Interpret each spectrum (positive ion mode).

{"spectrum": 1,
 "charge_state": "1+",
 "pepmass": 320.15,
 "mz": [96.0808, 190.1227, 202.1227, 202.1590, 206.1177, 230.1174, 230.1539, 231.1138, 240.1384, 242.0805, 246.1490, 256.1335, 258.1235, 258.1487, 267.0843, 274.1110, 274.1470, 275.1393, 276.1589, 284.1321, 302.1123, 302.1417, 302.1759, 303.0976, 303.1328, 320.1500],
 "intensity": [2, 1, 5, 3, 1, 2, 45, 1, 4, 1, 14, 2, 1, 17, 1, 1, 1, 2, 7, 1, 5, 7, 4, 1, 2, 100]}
Fragments with one fitting formula: 96.0808 C6H10N+. RT = 2.8 min

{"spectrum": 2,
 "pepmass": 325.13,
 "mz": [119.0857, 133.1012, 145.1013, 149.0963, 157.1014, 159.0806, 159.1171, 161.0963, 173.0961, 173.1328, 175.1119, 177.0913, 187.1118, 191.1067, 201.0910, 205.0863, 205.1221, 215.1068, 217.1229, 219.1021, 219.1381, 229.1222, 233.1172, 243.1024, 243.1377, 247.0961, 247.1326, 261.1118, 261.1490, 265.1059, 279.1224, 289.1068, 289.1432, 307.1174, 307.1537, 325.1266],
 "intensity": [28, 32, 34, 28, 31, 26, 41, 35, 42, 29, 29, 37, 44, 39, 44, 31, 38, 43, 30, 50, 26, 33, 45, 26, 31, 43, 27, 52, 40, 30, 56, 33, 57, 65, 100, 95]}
Fragments with one fitting formula: 173.1328 C13H17+, 159.1171 C12H15+, 149.0963 C10H13O+, 133.1012 C10H13+, 119.0857 C9H11+. RT = 5.4 min

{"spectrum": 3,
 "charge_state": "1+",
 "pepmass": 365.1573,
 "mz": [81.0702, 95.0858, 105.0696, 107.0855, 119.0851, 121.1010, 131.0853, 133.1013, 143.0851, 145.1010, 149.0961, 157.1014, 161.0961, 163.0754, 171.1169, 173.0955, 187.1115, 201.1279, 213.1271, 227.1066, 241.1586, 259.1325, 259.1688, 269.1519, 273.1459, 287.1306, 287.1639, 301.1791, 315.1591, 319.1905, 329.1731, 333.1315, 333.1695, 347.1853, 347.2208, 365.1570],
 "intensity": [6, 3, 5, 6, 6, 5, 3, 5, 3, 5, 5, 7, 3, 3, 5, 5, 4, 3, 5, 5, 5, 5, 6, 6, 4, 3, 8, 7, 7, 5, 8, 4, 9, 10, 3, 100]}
Fragments with one fitting formula: 171.1169 C13H15+, 149.0961 C10H13O+, 143.0851 C11H11+, 133.1013 C10H13+, 131.0853 C10H11+, 121.1010 C9H13+, 119.0851 C9H11+, 107.0855 C8H11+, 105.0696 C8H9+, 95.0858 C7H11+, 81.0702 C6H9+. RT = 8.9 min

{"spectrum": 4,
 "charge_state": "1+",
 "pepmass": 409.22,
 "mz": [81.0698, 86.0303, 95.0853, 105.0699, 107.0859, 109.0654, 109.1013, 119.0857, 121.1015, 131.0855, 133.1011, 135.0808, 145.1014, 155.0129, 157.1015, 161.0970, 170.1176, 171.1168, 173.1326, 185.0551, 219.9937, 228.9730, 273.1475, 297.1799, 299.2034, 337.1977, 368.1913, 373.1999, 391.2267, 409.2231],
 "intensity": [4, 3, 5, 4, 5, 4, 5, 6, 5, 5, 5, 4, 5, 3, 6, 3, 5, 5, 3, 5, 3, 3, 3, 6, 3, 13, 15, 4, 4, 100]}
Fragments with one fitting formula: 173.1326 C13H17+, 171.1168 C13H15+, 170.1176 C9H16NO2+, 135.0808 C9H11O+, 133.1011 C10H13+, 131.0855 C10H11+, 121.1015 C9H13+, 119.0857 C9H11+, 109.1013 C8H13+, 109.0654 C7H9O+, 107.0859 C8H11+, 105.0699 C8H9+, 95.0853 C7H11+, 81.0698 C6H9+. RT = 10.5 min

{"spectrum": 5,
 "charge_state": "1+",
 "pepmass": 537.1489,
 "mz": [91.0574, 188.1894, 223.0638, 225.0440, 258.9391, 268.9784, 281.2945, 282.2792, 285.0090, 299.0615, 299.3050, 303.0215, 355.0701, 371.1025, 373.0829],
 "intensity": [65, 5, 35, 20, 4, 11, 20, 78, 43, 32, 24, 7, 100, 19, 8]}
Reads as siloxane background ion. RT = 11.2 min

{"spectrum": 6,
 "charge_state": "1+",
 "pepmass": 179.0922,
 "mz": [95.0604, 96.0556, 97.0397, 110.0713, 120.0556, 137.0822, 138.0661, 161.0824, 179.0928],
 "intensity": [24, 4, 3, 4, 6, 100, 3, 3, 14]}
Fragments with one fitting formula: 137.0822 C6H9N4+, 120.0556 C6H6N3+, 95.0604 C5H7N2+. RT = 11.4 min

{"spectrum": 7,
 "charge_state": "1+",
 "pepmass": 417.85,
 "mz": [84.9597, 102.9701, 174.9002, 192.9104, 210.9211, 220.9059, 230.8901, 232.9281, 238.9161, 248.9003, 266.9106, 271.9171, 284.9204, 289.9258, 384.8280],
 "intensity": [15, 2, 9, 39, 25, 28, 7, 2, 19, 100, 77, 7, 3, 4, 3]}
Reads as inorganic or metal-containing ion. RT = 13.2 min

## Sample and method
Source given for the study: environmental samples
Mass spectrometer: Q Exactive
Material: seawater dissolved organic matter
Latitude and longitude as deposited: 34.85 N, 121.41 W
Method: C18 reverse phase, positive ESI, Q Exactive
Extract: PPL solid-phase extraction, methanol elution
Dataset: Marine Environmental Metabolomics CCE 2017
